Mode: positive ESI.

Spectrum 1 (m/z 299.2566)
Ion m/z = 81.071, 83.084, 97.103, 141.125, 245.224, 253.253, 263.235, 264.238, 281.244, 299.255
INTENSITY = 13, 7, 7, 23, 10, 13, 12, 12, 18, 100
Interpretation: Composition C18H35O3+; not identified further. This scan alone may not settle the call. RT = 8.7 min

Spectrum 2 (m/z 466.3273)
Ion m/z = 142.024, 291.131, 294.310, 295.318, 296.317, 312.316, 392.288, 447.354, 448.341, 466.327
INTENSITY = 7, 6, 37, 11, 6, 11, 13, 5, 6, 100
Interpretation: Composition C23H49NO6P+; not identified further. This scan alone may not settle the call. RT = 8.7 min

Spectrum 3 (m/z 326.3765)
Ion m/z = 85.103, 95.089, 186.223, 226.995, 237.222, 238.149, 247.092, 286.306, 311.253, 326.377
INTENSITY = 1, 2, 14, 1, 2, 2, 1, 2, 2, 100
assignment = -, -, C12H28N+, -, -, -, -, -, -, C22H48N+ precursor
Interpretation: Tentatively Didecyl-dimethylammonium, CCCCCCCCCC[N+](C)(C)CCCCCCCCCC or a related isomer (C22H48N, [M]+). RT = 8.7 min.
Chance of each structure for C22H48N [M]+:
- Didecyl-dimethylammonium, CCCCCCCCCC[N+](C)(C)CCCCCCCCCC: 0.58
- none of these: 0.42

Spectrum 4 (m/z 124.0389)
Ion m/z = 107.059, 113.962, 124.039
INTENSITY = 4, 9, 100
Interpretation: Best ion formula, uncertain: C6H6NO2+. This scan alone may not settle the call. RT = 8.7 min

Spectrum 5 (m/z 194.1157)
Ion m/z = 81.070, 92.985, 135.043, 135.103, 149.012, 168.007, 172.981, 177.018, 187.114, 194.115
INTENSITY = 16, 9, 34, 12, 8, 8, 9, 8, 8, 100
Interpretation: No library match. Tentative formulas, best first: C11H16NO2+ (42% of fragment height). Neutral losses: C3H9N to 135.043. Small ions: 81.070 C6H9+. RT = 8.8 min

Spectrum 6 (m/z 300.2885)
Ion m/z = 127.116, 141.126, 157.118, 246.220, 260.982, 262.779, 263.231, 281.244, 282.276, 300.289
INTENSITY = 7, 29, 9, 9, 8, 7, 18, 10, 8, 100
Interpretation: Best ion formula, uncertain: C18H38NO2+. RT = 8.8 min

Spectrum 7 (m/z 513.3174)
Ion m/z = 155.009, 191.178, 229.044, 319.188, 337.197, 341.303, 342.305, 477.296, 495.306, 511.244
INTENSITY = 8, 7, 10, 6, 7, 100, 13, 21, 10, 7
assignment = C3H8O5P+, C14H23+, -, -, -, C21H41O3+, -, C24H46O7P+ (2 H2O lost), C24H48O8P+ (H2O lost), -
Interpretation: Tentatively the lipid LPG 18:0 (C24H49O9P, [M+H]+). RT = 8.9 min

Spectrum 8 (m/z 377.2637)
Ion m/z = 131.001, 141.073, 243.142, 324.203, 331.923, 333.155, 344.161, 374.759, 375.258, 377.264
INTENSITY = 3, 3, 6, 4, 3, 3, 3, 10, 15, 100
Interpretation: Best ion formula, uncertain: C21H38NaO4+. Another ion of the same compound would help confirm this. RT = 9.0 min

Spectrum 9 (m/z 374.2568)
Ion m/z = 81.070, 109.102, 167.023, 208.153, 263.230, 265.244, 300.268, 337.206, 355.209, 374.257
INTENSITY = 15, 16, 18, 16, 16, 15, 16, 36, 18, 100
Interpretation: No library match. No confident formula. Small ions: 109.102 C8H13+. RT = 9.0 min

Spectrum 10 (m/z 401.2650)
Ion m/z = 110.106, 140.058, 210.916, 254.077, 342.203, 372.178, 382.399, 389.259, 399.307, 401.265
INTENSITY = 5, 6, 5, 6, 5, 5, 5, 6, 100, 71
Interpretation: Best ion formula, uncertain: C23H38NaO4+. This scan alone may not settle the call. Much of the strong signal is not assigned to this ion. RT = 9.1 min

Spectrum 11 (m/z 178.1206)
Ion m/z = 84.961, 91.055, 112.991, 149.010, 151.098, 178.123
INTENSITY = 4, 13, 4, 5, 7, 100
assignment = -, C7H7+ (C4H9NO lost), -, -, -, C11H16NO+ precursor
Interpretation: Best ion formula, uncertain: C11H16NO+. This scan alone may not settle the call. RT = 9.1 min

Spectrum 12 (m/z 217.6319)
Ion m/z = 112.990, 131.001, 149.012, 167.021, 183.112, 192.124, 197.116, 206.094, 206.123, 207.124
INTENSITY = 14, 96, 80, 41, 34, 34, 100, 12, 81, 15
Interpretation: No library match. No confident formula. RT = 9.1 min

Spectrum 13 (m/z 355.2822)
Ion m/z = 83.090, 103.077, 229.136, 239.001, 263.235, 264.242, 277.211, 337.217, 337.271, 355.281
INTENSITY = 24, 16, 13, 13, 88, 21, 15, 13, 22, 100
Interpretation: Composition C21H39O4+; not identified further. This scan alone may not settle the call. RT = 9.1 min

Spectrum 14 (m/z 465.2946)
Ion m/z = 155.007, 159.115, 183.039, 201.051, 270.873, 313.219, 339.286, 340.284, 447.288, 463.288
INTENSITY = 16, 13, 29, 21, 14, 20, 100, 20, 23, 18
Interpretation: Best ion formula, uncertain: C23H46O7P+. This scan alone may not settle the call. RT = 9.2 min

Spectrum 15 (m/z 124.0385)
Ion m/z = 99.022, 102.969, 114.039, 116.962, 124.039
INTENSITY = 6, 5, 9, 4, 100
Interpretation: Best ion formula, uncertain: C6H6NO2+. This scan alone may not settle the call. RT = 9.2 min

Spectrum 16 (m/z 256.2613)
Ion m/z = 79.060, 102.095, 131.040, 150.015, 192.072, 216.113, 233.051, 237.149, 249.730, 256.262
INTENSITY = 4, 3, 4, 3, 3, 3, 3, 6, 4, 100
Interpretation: Best ion formula, uncertain: C16H34NO+. This scan alone may not settle the call. RT = 9.3 min

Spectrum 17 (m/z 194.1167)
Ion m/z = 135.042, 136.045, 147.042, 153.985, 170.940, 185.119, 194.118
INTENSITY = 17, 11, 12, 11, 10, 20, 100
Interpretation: Best ion formula, uncertain: C11H16NO2+. This scan alone may not settle the call. RT = 9.4 min

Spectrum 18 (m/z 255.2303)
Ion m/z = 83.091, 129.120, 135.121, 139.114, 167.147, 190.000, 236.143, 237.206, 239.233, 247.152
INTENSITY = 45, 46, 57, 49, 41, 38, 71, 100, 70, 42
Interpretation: Composition C16H31O2+; not identified further. This scan alone may not settle the call. Much of the strong signal is not assigned to this ion. RT = 9.4 min

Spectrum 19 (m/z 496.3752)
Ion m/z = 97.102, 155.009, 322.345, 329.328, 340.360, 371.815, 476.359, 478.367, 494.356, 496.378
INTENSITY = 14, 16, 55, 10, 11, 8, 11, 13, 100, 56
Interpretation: Composition C25H55NO6P+; not identified further. This scan alone may not settle the call. RT = 9.5 min

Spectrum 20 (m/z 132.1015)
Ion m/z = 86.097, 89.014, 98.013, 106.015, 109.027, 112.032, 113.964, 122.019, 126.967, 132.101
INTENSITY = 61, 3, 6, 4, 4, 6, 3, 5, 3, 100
assignment = C5H12N+ (CH2O2 lost), -, -, -, -, -, -, -, -, C6H14NO2+ precursor
Interpretation: Tentatively Leucine, CC(C)CC(N)C(=O)O or a related isomer (C6H13NO2, [M+H]+). Class: Carboxylic acids and derivatives. RT = 9.5 min.
Chance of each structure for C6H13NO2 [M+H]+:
- Leucine, CC(C)CC(N)C(=O)O: 0.52
- none of these: 0.48

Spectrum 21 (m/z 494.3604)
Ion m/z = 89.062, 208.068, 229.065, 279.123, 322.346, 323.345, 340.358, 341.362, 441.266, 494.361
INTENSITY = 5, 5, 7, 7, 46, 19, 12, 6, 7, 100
assignment = -, -, -, -, C22H44N+, -, C22H46NO+, -, -, C25H53NO6P+ precursor
Interpretation: Best ion formula, uncertain: C25H53NO6P+. RT = 9.5 min

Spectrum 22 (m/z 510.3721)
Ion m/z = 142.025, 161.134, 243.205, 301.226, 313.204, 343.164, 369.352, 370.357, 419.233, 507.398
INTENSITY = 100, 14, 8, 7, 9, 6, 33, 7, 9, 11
assignment = C2H9NO4P+, C12H17+, -, -, -, -, C27H45+, -, -, -
Interpretation: Tentatively CC(C)CCCC(C)C1CCC2C3CC=C4CC(OP(=O)(O)OCCN)CCC4(C)C3CCC12C or a related isomer (C29H52NO4P, [M+H]+). This scan alone may not settle the call. RT = 9.5 min.
Chance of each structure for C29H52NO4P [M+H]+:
- CC(C)CCCC(C)C1CCC2C3CC=C4CC(OP(=O)(O)OCCN)CCC4(C)C3CCC12C: 0.35
- none of these: 0.65

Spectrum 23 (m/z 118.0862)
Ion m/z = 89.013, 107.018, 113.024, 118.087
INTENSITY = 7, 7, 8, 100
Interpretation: Best ion formula, uncertain: C5H12NO2+. RT = 9.6 min

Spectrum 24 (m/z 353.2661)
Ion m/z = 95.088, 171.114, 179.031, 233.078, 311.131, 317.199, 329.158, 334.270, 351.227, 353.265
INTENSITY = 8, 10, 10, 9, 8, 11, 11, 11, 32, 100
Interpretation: Best ion formula, uncertain: C21H37O4+. This scan alone may not settle the call. RT = 9.6 min

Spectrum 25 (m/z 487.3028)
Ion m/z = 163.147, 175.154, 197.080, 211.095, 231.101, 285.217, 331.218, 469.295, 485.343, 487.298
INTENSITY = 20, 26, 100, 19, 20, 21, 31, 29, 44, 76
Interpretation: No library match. No confident formula. Neutral losses: H2O to 469.295. RT = 9.6 min

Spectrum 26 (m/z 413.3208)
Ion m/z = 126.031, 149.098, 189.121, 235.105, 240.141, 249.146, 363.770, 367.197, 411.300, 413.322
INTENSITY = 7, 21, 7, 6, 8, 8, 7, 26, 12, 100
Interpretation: Best ion formula, uncertain: C22H46NaO5+. Another ion of the same compound would help confirm this. RT = 9.6 min

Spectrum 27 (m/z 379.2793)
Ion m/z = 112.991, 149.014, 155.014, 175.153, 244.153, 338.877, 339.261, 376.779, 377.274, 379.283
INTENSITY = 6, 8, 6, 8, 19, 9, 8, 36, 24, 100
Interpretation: Best ion formula, uncertain: C21H40NaO4+. Another ion of the same compound would help confirm this. RT = 9.6 min

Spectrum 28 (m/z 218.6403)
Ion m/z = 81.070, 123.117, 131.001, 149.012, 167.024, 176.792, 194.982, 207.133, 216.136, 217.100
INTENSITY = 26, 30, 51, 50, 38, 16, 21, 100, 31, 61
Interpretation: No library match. No confident formula. RT = 9.6 min

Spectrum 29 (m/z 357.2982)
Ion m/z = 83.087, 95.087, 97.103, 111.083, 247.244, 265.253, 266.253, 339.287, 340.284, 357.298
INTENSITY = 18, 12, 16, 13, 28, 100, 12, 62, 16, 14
assignment = C6H11+, -, C7H13+, -, C18H31+, C18H33O+ (C3H8O3 lost), -, C21H39O3+ (H2O lost), -, C21H41O4+ precursor
Interpretation: Composition C21H41O4+; not identified further. RT = 9.7 min

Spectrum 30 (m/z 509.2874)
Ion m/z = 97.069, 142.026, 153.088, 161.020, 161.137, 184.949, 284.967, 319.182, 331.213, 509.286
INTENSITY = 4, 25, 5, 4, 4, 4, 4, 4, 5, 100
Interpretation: Best ion formula, uncertain: C29H42NaO6+. This scan alone may not settle the call. RT = 9.7 min

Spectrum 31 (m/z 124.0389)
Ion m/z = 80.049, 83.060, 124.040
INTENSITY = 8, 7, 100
assignment = C5H6N+ (CO2 lost), -, C6H6NO2+ precursor
Interpretation: Likely formula C6H5NO2 ([M+H]+, ion C6H6NO2+). RT = 9.8 min.
Chance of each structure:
- nicotinic acid, O=C(O)c1cccnc1 as [M+H]+: 0.30
- Isonicotinic acid, O=C(O)c1ccncc1 as [M+H]+: 0.09
- pyridin-1-ium-1-carboxylic acid, O=C(O)[n+]1ccccc1 as [M]+: 0.03
- none of these: 0.58

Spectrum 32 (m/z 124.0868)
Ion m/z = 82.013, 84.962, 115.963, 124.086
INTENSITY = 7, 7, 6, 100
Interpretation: Composition C6H10N3+; not identified further. This scan alone may not settle the call. RT = 9.8 min

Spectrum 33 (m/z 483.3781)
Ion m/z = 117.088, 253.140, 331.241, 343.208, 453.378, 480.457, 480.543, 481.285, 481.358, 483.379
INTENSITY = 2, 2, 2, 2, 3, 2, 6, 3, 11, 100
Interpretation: Best ion formula, uncertain: C30H52NaO3+. This scan alone may not settle the call. RT = 9.9 min

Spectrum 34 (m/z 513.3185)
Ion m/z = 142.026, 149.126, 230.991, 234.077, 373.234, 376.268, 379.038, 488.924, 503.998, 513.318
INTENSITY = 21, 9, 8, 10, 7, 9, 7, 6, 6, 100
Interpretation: Best ion formula, uncertain: C29H46NaO6+. This scan alone may not settle the call. RT = 9.9 min

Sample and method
Sample origin: Mus musculus
MS platform: maXis
Preparation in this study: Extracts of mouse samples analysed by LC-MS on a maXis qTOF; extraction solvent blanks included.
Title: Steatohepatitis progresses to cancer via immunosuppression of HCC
Keywords: HCC, NAFLD, NASH
